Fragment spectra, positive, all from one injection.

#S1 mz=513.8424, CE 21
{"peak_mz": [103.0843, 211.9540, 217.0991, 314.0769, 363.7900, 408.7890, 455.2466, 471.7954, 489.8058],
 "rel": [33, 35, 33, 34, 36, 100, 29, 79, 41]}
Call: Likely inorganic or metal-containing ion. Elutes at 30.0 min.

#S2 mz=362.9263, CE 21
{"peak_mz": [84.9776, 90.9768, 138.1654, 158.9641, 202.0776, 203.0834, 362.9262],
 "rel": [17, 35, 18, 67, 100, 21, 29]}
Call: Probably not a sample metabolite as such: salt cluster ion, C5H5O10Na6+. Elutes at 29.9 min.

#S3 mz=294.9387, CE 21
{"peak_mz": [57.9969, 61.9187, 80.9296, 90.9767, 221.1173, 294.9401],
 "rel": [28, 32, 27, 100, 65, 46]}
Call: Likely inorganic or metal-containing ion. Elutes at 30.0 min.

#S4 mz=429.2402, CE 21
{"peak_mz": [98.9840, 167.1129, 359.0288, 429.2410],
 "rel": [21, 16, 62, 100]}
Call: Likely siloxane background ion. This scan alone may not settle the call. Elutes at 30.0 min.

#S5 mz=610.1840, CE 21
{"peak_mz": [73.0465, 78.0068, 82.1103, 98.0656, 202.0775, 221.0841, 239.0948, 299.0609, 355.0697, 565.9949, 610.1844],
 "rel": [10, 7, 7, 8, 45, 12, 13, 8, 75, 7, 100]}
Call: Likely siloxane background ion. Elutes at 29.9 min.

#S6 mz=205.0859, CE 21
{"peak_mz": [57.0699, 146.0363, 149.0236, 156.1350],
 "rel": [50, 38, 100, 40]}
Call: Ion formula C12H13O3+; adduct and structure open. Elutes at 30.0 min.
Ranked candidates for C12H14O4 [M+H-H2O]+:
- Diethyl phthalate, CCOC(=O)c1ccccc1C(=O)OCC 0.30
- Monobutyl phthalate, CCCCOC(=O)c1ccccc1C(=O)O 0.08
- none of these 0.62
Annotated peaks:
- 57.0699 C4H9+
- 146.0363 C9H6O2+•
- 149.0236 C8H5O3+ (loss of C4H8)

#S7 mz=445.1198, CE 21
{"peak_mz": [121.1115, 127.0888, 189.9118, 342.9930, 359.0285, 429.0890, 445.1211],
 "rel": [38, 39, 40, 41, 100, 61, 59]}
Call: Likely siloxane background ion. This scan alone may not settle the call. Elutes at 30.0 min.

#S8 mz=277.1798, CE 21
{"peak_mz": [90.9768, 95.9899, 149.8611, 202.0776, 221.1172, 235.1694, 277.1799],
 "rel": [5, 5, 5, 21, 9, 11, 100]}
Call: Ion formula probably C17H25O3+. This scan alone may not settle the call. Elutes at 30.0 min.

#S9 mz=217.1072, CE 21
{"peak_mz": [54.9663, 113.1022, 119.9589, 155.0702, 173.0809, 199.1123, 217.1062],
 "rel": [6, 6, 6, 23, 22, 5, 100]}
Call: Tentative formulas, best first: C10H17O5+ (50% of fragment height). Elutes at 29.9 min.

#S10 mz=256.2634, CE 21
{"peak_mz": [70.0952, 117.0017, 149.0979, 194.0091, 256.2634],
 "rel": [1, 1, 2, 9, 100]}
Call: Ion formula probably C16H34NO+. Elutes at 30.0 min.

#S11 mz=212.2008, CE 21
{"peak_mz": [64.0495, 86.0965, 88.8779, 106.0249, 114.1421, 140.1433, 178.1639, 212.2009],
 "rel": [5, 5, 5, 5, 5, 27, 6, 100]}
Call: Ion formula probably C13H26NO+. Elutes at 30.0 min.
Annotated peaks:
- 86.0965 C5H12N+
- 140.1433 C9H18N+ (loss of C4H8O)
- 212.2009 C13H26NO+ precursor

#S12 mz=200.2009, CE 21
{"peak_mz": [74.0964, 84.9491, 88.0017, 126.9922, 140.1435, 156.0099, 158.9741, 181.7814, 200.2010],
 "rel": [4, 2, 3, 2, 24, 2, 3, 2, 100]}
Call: Ion C12H26NO+, likely [M+H]+ of C12H25NO; structure open. This scan alone may not settle the call. Elutes at 30.0 min.
Annotated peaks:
- 74.0964 C4H12N+
- 140.1435 C9H18N+ (loss of C3H8O)
- 200.2010 C12H26NO+ precursor

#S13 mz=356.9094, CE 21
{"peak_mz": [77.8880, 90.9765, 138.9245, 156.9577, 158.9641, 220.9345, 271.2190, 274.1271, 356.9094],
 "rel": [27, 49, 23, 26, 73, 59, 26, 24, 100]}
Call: Likely inorganic or metal-containing ion. Elutes at 30.0 min.

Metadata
Sample origin: Homo sapiens; human cytomegalovirus
Mass spectrometer: Thermo Orbitrap Exploris 240
Treatment: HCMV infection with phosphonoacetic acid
Time: 72 hours post infection
Method: positive mode, reversed phase C18
Material: cultured primary fibroblast cells
Dose: 100 ug/mL
Strain: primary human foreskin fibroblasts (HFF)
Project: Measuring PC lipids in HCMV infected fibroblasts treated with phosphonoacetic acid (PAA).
